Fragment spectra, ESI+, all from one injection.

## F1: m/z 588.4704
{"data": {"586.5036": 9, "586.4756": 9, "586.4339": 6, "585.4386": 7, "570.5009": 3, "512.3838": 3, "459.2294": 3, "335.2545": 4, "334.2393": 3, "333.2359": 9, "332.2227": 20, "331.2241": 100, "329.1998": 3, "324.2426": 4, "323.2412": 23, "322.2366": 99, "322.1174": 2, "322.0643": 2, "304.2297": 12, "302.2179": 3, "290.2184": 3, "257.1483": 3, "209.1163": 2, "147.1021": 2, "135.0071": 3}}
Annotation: Ion formula probably C35H64NaO5+. What was isolated is the M+1 isotope of that ion. Retention time: 9.6 min.

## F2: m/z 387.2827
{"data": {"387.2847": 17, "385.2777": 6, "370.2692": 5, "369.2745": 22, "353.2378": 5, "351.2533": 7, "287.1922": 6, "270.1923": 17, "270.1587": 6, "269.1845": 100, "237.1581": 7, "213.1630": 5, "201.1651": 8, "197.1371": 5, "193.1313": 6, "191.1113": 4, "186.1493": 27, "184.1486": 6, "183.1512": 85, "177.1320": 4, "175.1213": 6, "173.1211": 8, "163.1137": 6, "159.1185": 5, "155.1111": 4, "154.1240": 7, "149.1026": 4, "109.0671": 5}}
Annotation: Mass differences fit H2O to 369.2745. By mass alone: 154.1240 C9H16NO+. No confident formula. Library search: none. Retention time: 4.5 min.

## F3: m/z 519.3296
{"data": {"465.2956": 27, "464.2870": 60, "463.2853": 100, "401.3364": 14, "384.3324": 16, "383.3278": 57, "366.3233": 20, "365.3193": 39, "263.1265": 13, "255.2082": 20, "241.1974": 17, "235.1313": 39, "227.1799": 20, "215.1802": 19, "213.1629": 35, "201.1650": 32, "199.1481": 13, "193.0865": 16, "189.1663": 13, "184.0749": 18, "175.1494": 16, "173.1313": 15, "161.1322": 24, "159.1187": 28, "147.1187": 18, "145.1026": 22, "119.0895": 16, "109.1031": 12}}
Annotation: Ion formula probably C30H47O7+. (p = 0.79). Retention time: 5.4 min.
Fragment ions: 465.2956: C30H41O4+ (loss of 3 H2O); 383.3278: C27H43O+; 365.3193: C27H41+; 263.1265: C15H19O4+; 255.2082: C19H27+; 235.1313: C14H19O3+; 227.1799: C17H23+; 215.1802: C16H23+; 213.1629: C16H21+; 201.1650: C15H21+; 199.1481: C15H19+; 193.0865: C11H13O3+; 175.1494: C13H19+; 173.1313: C13H17+; 161.1322: C12H17+; 145.1026: C11H13+

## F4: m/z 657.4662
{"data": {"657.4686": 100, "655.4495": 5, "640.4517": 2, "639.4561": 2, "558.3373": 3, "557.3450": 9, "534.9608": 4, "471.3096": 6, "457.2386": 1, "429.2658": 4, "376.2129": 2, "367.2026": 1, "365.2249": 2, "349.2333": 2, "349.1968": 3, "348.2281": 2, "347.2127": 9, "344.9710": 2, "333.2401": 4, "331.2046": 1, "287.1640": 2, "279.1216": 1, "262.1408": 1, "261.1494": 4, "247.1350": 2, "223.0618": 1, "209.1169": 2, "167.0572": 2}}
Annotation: Mass differences fit H2O to 639.4561. No confident formula. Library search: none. Retention time: 8.2 min.

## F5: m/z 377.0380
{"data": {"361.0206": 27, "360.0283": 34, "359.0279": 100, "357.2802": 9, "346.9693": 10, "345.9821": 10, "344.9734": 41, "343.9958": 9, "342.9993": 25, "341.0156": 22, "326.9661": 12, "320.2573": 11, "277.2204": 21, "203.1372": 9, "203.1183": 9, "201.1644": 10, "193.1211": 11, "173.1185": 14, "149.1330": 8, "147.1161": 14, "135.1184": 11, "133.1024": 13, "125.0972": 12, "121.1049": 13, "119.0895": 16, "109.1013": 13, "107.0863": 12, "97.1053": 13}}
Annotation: Mass differences fit H2O to 359.0279. By mass alone: 149.1330 C11H17+, 125.0972 C8H13O+, 109.1013 C8H13+, 107.0863 C8H11+. No confident formula. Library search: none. Retention time: 5.3 min.

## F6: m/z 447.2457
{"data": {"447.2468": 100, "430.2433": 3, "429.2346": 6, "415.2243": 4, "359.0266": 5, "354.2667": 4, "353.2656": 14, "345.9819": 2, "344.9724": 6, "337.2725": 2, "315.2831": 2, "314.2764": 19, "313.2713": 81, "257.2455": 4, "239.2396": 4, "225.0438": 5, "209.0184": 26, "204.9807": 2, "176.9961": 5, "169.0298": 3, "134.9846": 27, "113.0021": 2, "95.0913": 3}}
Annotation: Tentatively CCCCCCCCCCCCCCCC(=O)OCC(O)COP(=O)(O)OC or a related isomer (C20H41O7P, [M+Na]+). (p = 0.54). Retention time: 6.7 min.
Structure candidates for C20H41O7P [M+Na]+, most likely first: CCCCCCCCCCCCCCCC(=O)OCC(O)COP(=O)(O)OC: 0.54; CCCCCCCCCCCCCCCC(=O)OC(CO)COP(=O)(O)OC (in silico): 0.04; something else: 0.42
Fragment ions: 447.2468: precursor; 429.2346: C20H39NaO6P+ (loss of H2O); 415.2243: C19H37NaO6P+ (loss of CH4O); 353.2656: C19H38NaO4+ (loss of CH3O3P); 313.2713: C19H37O3+; 257.2455: C16H33O2+; 134.9846: C3H4O4P+

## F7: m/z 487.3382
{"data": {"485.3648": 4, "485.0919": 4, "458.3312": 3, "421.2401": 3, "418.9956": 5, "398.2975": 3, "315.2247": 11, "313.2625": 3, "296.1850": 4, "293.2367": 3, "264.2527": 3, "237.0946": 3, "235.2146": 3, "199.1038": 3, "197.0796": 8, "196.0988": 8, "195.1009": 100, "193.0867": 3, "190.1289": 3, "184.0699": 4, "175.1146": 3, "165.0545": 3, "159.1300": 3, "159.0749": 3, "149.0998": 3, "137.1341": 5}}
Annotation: Ion formula probably C30H47O5+. (p = 0.55). Retention time: 8.1 min.
Fragment ions: 197.0796: C10H13O4+; 195.1009: C11H15O3+

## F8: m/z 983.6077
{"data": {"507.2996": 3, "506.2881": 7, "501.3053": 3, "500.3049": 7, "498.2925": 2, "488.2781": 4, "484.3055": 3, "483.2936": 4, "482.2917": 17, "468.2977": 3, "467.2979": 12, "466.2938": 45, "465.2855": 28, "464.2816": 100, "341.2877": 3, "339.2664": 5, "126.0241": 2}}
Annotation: Tentatively the lipid LPC 16:2 (C24H46NO7P, [2M+H]+). This ion alone may not settle the call. (p = 0.55). Retention time: 5.2 min.

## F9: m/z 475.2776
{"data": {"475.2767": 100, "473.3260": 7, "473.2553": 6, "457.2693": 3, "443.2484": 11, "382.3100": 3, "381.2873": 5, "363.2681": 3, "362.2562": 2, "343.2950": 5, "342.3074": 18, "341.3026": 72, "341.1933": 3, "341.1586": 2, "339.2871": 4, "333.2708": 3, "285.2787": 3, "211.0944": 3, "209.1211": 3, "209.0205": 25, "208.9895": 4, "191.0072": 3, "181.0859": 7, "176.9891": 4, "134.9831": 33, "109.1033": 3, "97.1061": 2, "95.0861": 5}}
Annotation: Tentatively CCCCCCCCCCCCCCCCCC(=O)OCC(O)COP(=O)(O)OC or a related isomer (C22H45O7P, [M+Na]+). (p = 0.67). Retention time: 7.9 min.
Structure candidates for C22H45O7P [M+Na]+, most likely first: CCCCCCCCCCCCCCCCCC(=O)OCC(O)COP(=O)(O)OC: 0.67; something else: 0.33
Fragment ions: 475.2767: precursor; 443.2484: C21H41NaO6P+ (loss of CH4O); 363.2681: C19H40O4P+; 341.3026: C21H41O3+; 285.2787: C18H37O2+; 191.0072: C4H9NaO5P+; 181.0859: C10H13O3+; 95.0861: C7H11+

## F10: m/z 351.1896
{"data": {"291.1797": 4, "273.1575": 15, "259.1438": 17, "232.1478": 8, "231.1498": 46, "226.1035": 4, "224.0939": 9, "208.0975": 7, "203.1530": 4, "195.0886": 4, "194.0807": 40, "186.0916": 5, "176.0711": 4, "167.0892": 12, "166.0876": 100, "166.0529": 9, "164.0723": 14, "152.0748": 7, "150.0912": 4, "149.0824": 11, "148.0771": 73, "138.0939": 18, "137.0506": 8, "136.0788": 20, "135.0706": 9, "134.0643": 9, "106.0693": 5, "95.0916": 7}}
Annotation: Ion formula probably C18H27N2O5+. (p = 0.64). Retention time: 3.7 min.
Fragment ions: 273.1575: C16H21N2O2+ (loss of C2H6O3); 259.1438: C15H19N2O2+ (loss of C3H8O3); 231.1498: C14H19N2O+; 208.0975: C11H14NO3+; 203.1530: C13H19N2+; 194.0807: C10H12NO3+; 186.0916: C12H12NO+; 176.0711: C10H10NO2+; 166.0876: C9H12NO2+; 150.0912: C9H12NO+; 148.0771: C9H10NO+

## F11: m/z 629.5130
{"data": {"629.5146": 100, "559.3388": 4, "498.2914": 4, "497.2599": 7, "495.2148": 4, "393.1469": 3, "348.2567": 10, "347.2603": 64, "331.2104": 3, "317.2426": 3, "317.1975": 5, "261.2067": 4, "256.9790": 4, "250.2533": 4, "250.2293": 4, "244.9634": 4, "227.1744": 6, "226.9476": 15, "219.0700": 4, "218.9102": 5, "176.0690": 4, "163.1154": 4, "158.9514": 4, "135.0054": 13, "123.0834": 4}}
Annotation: Ion formula probably C38H70NaO5+. A better scan would help confirm this. (p = 0.68). Retention time: 10.4 min.
Fragment ions: 629.5146: precursor; 347.2603: C22H35O3+; 317.2426: C19H34NaO2+; 261.2067: C14H29O4+; 135.0054: C5H4NaO3+

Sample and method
Source given for the study: animalia
Mass spectrometer: maXis
Preparation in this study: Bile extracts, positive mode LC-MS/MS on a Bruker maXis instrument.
Material: bile
Method: positive mode LC-MS/MS, maXis
Title: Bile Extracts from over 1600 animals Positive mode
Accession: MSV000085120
